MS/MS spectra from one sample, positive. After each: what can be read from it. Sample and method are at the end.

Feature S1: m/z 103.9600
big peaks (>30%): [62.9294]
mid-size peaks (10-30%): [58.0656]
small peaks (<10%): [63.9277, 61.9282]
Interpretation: Reads as inorganic or metal-containing ion. Eluted at 8.4 min.

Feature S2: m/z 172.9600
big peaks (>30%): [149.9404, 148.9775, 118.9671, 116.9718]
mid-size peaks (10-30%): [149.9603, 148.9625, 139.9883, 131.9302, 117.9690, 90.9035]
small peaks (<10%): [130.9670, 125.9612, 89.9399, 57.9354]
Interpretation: Reads as inorganic or metal-containing ion. Eluted at 8.6 min.

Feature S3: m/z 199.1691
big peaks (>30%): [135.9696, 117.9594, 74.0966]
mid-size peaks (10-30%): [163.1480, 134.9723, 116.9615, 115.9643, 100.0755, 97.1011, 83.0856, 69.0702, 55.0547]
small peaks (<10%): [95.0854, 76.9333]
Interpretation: Mass differences fit 2 H2O to 163.1480. Fragments: 163.1480 C12H19+, 83.0856 C6H11+, 69.0702 C5H9+. Likely formula C12H22O2 ([M+H]+, ion C12H23O2+). Much of the strong signal is not assigned to this ion. Eluted at 8.4 min.

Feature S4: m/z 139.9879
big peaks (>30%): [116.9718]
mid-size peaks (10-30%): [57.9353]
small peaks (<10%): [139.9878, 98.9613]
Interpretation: Reads as inorganic or metal-containing ion. Eluted at 8.2 min.

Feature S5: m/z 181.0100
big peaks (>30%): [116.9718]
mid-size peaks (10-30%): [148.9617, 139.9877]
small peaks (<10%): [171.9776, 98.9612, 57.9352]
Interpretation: Reads as inorganic or metal-containing ion. Eluted at 8.5 min.

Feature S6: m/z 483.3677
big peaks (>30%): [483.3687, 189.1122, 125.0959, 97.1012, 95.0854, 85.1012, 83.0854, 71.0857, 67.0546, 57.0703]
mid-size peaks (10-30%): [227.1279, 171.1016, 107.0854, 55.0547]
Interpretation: Low-mass fragments fit 125.0959 C8H13O+, 97.1012 C7H13+, 95.0854 C7H11+, 83.0854 C6H11+, 57.0703 C4H9+. Ranked ion formulas (unconfirmed): C28H51O6+ (92% of fragment height). If right, neutral C28H50O6, [M+H]+. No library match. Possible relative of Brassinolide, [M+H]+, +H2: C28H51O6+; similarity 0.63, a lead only. Eluted at 8.4 min.

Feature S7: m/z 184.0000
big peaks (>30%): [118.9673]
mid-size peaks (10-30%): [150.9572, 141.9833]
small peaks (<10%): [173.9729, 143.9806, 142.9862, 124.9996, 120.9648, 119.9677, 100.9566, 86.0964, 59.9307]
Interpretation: Reads as inorganic or metal-containing ion. Eluted at 8.3 min.

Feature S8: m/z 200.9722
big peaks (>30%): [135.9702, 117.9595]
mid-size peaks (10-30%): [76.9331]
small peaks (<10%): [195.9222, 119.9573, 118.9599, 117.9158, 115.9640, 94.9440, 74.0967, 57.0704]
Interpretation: Reads as inorganic or metal-containing ion. Eluted at 8.1 min.

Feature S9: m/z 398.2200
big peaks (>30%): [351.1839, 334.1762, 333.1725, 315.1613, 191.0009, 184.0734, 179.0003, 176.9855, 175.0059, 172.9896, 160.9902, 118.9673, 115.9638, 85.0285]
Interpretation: Low-mass fragments fit 85.0285 C4H5O2+. Ranked ion formulas (unconfirmed): C17H36NO7S+ (91% of fragment height). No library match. Eluted at 8.2 min.

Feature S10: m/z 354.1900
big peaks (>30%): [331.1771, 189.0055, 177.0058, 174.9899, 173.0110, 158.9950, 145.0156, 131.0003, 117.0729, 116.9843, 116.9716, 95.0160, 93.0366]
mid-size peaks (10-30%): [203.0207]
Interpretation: Formula: undetermined. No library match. Eluted at 8.2 min.

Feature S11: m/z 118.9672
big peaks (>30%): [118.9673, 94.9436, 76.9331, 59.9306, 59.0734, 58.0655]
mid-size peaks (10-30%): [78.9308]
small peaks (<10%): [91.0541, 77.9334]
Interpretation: Reads as inorganic or metal-containing ion. Eluted at 8.3 min.

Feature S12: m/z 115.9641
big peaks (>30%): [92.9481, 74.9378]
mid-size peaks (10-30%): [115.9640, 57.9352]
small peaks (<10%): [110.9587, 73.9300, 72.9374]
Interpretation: Reads as inorganic or metal-containing ion. Eluted at 8.2 min.

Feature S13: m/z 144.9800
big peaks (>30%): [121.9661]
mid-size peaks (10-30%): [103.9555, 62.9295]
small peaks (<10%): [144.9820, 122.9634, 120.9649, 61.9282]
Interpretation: Reads as inorganic or metal-containing ion. Eluted at 8.1 min.

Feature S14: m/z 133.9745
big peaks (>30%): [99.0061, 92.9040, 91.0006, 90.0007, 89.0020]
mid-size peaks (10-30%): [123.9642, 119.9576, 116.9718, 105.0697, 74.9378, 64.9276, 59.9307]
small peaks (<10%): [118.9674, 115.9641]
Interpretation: Reads as inorganic or metal-containing ion. This scan alone may not settle the call. Eluted at 8.1 min.

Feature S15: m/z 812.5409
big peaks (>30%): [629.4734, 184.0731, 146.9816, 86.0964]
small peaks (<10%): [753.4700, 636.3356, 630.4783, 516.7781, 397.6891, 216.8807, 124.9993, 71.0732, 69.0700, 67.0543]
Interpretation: Peaks explained: 146.9816 C2H5NaO4P+, 86.0964 C5H12N+. Ion formula probably C42H80NNaO10P+. Eluted at 8.4 min.

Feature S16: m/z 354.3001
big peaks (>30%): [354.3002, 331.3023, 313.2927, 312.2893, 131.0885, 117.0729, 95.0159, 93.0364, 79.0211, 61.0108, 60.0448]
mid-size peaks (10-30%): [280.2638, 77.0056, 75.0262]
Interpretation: Mass differences fit C2H2O to 312.2893. Composition C21H40NO3+; not identified further. This scan alone may not settle the call. Much of the strong signal is not assigned to this ion. Eluted at 8.3 min.

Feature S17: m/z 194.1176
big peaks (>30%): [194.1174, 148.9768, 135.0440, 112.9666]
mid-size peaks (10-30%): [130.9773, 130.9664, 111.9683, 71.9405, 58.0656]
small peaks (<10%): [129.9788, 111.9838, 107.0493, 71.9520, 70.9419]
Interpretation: Mass differences fit C3H9N to 135.0440. Peaks explained: 135.0440 C8H7O2+, 58.0656 C3H8N+. [M]+ of C11H16NO2; best candidate, uncertain: (4-carboxyphenyl)methyl-trimethylazanium, C[N+](C)(C)Cc1ccc(C(=O)O)cc1. Eluted at 8.2 min.

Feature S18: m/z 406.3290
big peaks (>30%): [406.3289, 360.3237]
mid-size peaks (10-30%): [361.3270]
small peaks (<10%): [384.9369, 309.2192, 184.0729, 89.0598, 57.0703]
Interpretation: Mass differences fit CH2O2 to 360.3237. Ion formula probably C23H45NNaO3+. This scan alone may not settle the call. Eluted at 8.3 min.
Chance of each structure for C23H45NO3 [M+Na]+: Serinolamide A, CCCCCCCCCCCCCC=CCCC(=O)N(C)C(CO)COC: 0.21; 11-(dodecanoylamino)undecanoic acid, CCCCCCCCCCCC(=O)NCCCCCCCCCCC(=O)O: 0.03; something else: 0.76

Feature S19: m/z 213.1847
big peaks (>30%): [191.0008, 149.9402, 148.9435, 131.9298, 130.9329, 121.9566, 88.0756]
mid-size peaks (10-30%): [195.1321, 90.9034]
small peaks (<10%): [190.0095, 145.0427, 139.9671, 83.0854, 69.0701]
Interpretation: Fragment formulas: 83.0854 C6H11+, 69.0701 C5H9+. Ion formula probably C13H25O2+. Much of the strong signal is not assigned to this ion. Eluted at 8.4 min.

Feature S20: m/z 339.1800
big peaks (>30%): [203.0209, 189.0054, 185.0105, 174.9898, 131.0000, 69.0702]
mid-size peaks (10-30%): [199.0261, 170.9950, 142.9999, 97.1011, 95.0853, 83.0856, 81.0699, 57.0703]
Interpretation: Ion formula probably C18H27O6+. This spectrum alone may not be enough to confirm it. Much of the strong signal is not assigned to this ion. Eluted at 8.4 min.

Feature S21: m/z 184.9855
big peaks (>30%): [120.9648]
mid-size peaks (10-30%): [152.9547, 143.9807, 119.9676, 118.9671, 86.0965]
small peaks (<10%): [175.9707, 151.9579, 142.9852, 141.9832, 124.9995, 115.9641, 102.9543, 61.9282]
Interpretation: Reads as inorganic or metal-containing ion. Eluted at 8.4 min.

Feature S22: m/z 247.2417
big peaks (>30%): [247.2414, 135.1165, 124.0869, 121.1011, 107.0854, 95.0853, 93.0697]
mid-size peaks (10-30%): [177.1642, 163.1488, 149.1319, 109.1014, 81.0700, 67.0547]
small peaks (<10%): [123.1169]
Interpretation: Composition C18H31+; not identified further. Eluted at 8.4 min.

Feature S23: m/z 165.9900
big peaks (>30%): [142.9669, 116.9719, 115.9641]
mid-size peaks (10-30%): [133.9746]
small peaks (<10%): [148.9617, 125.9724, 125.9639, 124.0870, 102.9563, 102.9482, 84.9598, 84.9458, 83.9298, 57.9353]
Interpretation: Reads as inorganic or metal-containing ion. Eluted at 8.1 min.

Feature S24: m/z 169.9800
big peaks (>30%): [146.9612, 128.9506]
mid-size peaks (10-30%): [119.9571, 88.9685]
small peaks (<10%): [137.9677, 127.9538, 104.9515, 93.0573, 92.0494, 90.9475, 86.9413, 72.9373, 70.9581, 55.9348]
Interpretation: Reads as inorganic or metal-containing ion. Eluted at 8.5 min.

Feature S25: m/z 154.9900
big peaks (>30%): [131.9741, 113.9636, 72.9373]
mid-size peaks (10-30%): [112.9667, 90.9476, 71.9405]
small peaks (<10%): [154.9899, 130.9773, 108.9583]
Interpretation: Reads as inorganic or metal-containing ion. Eluted at 8.5 min.

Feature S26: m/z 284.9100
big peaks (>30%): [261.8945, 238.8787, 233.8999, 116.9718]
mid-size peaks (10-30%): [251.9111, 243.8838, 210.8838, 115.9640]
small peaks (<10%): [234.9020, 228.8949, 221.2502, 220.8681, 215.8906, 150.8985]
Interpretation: Reads as inorganic or metal-containing ion. Eluted at 8.6 min.

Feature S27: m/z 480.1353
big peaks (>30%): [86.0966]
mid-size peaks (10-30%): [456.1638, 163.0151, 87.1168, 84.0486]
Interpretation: Low-mass fragments fit 87.1168 C6H15+, 86.0966 C5H12N+. Formula: undetermined. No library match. Eluted at 8.4 min.

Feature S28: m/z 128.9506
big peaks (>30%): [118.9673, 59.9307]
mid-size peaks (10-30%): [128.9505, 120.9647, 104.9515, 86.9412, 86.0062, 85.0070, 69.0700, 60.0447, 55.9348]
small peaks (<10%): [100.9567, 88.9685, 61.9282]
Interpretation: Reads as inorganic or metal-containing ion. Eluted at 8.5 min.

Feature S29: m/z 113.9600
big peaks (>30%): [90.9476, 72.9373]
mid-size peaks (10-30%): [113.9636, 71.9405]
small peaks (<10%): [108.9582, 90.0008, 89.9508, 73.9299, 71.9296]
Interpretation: Reads as inorganic or metal-containing ion. Eluted at 8.5 min.

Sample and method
Organism or sample type: Mus musculus
Acquired on: Q Exactive
Preparation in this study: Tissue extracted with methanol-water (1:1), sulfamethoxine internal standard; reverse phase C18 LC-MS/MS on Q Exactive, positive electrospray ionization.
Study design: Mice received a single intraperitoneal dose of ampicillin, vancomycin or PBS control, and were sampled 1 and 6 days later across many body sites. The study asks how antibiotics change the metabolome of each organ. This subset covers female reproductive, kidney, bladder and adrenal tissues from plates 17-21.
Run details: method: C18 reverse phase, positive ESI, Q Exactive; extract: methanol-water (1:1); material: ovary; sex: female
Data set: ABX 3D Mouse Plates 17-21
